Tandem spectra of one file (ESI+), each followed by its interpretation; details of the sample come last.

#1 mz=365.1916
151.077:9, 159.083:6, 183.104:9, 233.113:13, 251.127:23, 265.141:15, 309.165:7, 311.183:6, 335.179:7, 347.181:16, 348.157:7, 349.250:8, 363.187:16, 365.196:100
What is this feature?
Mass differences fit H2O to 347.181. RT 213 s.

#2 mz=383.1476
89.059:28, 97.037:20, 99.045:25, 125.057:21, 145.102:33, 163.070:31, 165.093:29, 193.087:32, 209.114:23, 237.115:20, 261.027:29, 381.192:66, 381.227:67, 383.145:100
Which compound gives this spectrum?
Fragments with one fitting formula: 99.045 C5H7O2+, 89.059 C4H9O2+. RT 214 s.

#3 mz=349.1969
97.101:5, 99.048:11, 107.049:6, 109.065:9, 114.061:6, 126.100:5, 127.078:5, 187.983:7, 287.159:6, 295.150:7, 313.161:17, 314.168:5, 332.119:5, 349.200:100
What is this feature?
Fragments with one fitting formula: 109.065 C7H9O+, 97.101 C7H13+. RT 225 s.

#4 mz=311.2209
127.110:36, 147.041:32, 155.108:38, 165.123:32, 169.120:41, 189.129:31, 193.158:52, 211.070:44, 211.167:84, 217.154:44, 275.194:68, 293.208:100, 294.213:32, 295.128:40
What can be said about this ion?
Unassigned. RT 231 s.

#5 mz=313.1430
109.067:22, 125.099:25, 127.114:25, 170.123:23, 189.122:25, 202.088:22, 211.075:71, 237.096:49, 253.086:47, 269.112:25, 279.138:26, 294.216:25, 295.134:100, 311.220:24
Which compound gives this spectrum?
Ion C19H21O4+, likely [M+H]+ of C19H20O4; structure open. Much of the strong signal is not assigned to this ion. RT 239 s.

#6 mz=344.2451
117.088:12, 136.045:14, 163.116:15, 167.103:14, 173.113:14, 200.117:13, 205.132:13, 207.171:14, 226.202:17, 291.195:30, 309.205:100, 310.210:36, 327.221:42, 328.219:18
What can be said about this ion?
Best ion formula, uncertain: C18H34NO5+. A better scan would help confirm this. RT 250 s.

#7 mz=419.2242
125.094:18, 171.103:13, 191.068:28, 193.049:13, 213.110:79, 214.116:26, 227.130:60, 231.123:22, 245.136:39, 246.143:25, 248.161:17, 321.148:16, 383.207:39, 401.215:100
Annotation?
Best ion formula, uncertain: C20H35O9+. A better scan would help confirm this. RT 255 s.

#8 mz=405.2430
108.094:16, 121.103:17 [C6H14FO+], 171.099:43, 171.146:21, 189.110:73 [C9H17O4+], 217.142:22 [C11H21O4+], 227.128:24, 245.136:100, 246.140:25, 252.113:18, 369.226:23 [C21H31F2O3+ (loss of 2 H2O)], 371.180:18, 387.233:57 [C21H33F2O4+ (loss of H2O)], 403.170:39
Identity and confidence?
Ion C21H35F2O5+, likely [M+H]+ of C21H34F2O5; structure open. A better scan would help confirm this. Confidence 0.72. RT 257 s.
Ranked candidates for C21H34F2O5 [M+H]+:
  cobiprostone, CCC(C)CC(F)(F)C1(O)CCC2C(CC(=O)C2CCCCCCC(=O)O)O1: 0.34
  something else: 0.66

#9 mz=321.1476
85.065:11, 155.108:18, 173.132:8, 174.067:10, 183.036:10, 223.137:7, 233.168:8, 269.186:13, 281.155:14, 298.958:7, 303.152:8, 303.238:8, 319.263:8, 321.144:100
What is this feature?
Best ion formula, uncertain: C19H22NaO3+. Another ion of the same compound would help confirm this. RT 280 s.

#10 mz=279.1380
91.052:12, 123.042:13, 131.048:33 [C9H7O+], 132.057:14 [C9H8O+•], 133.065:13 [C9H9O+], 172.091:12, 199.070:11, 211.075:32 [C14H11O2+ (loss of C5H8)], 225.082:10, 235.149:10 [C18H19+ (loss of CO2)], 237.090:16 [C16H13O2+ (loss of C3H6)], 238.091:9, 251.105:9 [C17H15O2+ (loss of C2H4)], 279.137:100 [precursor]
Identity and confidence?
Best ion formula, uncertain: C19H19O2+. Confidence 0.83. RT 282 s.

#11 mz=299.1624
83.087:17, 107.050:100 [C7H7O+], 133.068:12, 165.092:22, 199.083:8, 202.140:17, 245.062:9, 255.100:12 [C16H15O3+ (loss of C3H8)], 261.196:13, 263.140:8, 264.169:11, 279.943:8, 297.162:9
Identity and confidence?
Best ion formula, uncertain: C19H23O3+. Confidence 0.69. RT 282 s.
Ranked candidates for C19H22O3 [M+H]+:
  1,7-bis(4-hydroxyphenyl)heptan-3-one, O=C(CCCCc1ccc(O)cc1)CCc1ccc(O)cc1: 0.11
  something else: 0.89

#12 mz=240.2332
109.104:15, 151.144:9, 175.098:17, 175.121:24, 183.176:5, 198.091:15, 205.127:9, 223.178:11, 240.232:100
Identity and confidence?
Best ion formula, uncertain: C15H30NO+. A better scan would help confirm this. RT 283 s.

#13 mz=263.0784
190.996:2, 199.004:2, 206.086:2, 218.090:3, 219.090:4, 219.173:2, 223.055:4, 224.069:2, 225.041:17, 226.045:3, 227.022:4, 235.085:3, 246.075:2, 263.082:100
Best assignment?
Likely siloxane background ion. A better scan would help confirm this. Confidence 0.92. RT 296 s.

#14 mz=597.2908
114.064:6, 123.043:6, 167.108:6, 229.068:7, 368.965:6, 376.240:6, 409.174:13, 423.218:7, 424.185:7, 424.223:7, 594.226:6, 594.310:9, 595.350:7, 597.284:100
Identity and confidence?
Best ion formula, uncertain: C28H46NaO12+. Another ion of the same compound would help confirm this. RT 299 s.

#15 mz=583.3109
133.094:3, 226.063:2 [C14H10O3+•], 227.130:3, 235.093:3 [C11H16NaO4+], 247.097:3 [C14H15O4+], 285.138:2, 374.219:4, 395.202:10 [C19H32NaO7+], 409.220:3, 423.193:4, 424.204:3 [C20H33NaO8+•], 569.294:4 [C27H46NaO11+ (loss of CH2)], 581.287:7, 583.307:100 [precursor]
Identity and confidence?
Best ion formula, uncertain: C28H48NaO11+. RT 303 s.

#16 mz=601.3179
95.049:14 [C6H7O+], 157.122:15 [C9H17O2+], 187.097:14 [C9H15O4+], 189.113:15 [C9H17O4+], 227.126:63 [C12H19O4+], 258.103:12 [C19H14O+•], 397.224:40 [C21H33O7+], 413.217:100 [C21H33O8+], 414.219:12, 583.318:67, 584.329:13, 586.388:12, 599.301:13, 599.339:16
Identity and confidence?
Best ion formula, uncertain: C30H49O12+. Another ion of the same compound would help confirm this. Confidence 0.51. RT 312 s.

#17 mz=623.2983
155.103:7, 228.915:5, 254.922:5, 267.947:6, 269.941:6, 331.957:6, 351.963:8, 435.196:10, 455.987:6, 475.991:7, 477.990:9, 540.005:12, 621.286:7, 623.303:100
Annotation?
Best ion formula, uncertain: C30H48NaO12+. A better scan would help confirm this. RT 312 s.

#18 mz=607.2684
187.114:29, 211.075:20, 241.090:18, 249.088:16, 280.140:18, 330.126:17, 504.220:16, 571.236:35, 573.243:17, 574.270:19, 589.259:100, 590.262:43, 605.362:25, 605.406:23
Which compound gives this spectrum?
Mass differences fit H2O to 589.259. RT 316 s.

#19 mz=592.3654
135.082:31, 189.111:60 [C9H17O4+], 227.128:36 [C12H19O4+], 279.145:28 [C12H23O7+], 369.235:61, 387.239:92 [C20H35O7+], 388.241:39, 415.231:100 [C21H35O8+], 416.240:34 [C21H36O8+•], 537.334:42, 539.323:29 [C29H47O9+ (loss of 2 H2O + NH3)], 557.340:85, 575.339:55 [C29H51O11+ (loss of NH3)], 590.270:35
Which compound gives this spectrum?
Best ion formula, uncertain: C29H54NO11+. A better scan would help confirm this. Confidence 0.88. RT 316 s.

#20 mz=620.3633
189.109:13, 227.127:47 [C12H19O4+], 245.141:10 [C15H19NO2+•], 311.951:8, 397.224:40 [C21H33O7+], 415.232:100 [C21H35O8+], 416.236:35, 477.985:9, 540.006:14, 567.316:25 [C30H47O10+ (loss of 2 H2O + NH3)], 585.329:41 [C30H49O11+ (loss of H2O + NH3)], 586.334:13, 603.337:28 [C30H51O12+ (loss of NH3)], 620.362:13 [precursor]
Which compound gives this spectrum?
Best ion formula, uncertain: C30H54NO12+. RT 319 s.

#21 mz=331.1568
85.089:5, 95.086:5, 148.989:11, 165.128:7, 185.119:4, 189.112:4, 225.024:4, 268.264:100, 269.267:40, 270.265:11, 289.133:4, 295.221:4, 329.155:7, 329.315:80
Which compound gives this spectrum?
Best ion formula, uncertain: C14H28NaO5S+. Another ion of the same compound would help confirm this. Much of the strong signal is not assigned to this ion. RT 321 s.

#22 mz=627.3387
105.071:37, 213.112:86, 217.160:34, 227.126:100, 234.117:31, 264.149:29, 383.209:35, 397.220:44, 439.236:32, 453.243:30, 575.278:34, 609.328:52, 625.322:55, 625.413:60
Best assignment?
Mass differences fit H2O to 609.328. RT 329 s.

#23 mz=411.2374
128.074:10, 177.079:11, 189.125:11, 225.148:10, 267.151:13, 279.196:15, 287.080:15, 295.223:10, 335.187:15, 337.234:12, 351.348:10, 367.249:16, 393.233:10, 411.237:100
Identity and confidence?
Mass differences fit CO2 to 367.249, C5H8O4 to 279.196. RT 335 s.

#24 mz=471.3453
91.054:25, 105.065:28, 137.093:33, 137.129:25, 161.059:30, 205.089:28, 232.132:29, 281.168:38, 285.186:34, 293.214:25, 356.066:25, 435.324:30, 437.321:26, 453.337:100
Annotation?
Mass differences fit H2O to 453.337, 2 H2O to 435.324. Fragments with one fitting formula: 105.065 C3H9N2O2+, 91.054 C7H7+. RT 337 s.

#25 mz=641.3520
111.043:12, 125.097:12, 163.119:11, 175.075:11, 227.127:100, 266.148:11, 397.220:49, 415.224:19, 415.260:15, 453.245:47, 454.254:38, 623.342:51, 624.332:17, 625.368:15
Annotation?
Mass differences fit H2O to 623.342. Fragments with one fitting formula: 125.097 C8H13O+. RT 339 s.

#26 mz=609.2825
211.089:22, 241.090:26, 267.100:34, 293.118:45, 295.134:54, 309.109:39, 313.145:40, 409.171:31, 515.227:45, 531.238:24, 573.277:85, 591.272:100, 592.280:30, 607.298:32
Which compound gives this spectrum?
Mass differences fit H2O to 591.272, C6H6 to 531.238. Ranked ion formulas (unconfirmed): C30H45N2O9S+ (95% of fragment height). RT 342 s.

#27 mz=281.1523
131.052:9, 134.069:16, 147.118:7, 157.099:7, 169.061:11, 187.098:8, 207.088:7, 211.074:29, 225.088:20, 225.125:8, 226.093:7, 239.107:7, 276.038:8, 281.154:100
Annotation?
Ion C19H21O2+, likely [M+H]+ of C19H20O2; structure open. RT 344 s.

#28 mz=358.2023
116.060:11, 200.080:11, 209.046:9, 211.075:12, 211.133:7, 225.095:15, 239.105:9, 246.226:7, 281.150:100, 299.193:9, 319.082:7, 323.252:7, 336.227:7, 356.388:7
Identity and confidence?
Best ion formula, uncertain: C21H28NO4+. Much of the strong signal is not assigned to this ion. RT 344 s.

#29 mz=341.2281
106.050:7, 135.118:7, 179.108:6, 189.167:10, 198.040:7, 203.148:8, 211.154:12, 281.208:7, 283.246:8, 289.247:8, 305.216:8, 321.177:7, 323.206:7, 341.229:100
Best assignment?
The ion is C17H34NaO5+. Another ion of the same compound would help confirm this. RT 353 s.

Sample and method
Species: Homo sapiens
Instrument: maXis
Preparation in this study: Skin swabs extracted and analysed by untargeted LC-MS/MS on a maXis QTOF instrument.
Sample: clinical group: psoriasis; material: skin swab
Dataset: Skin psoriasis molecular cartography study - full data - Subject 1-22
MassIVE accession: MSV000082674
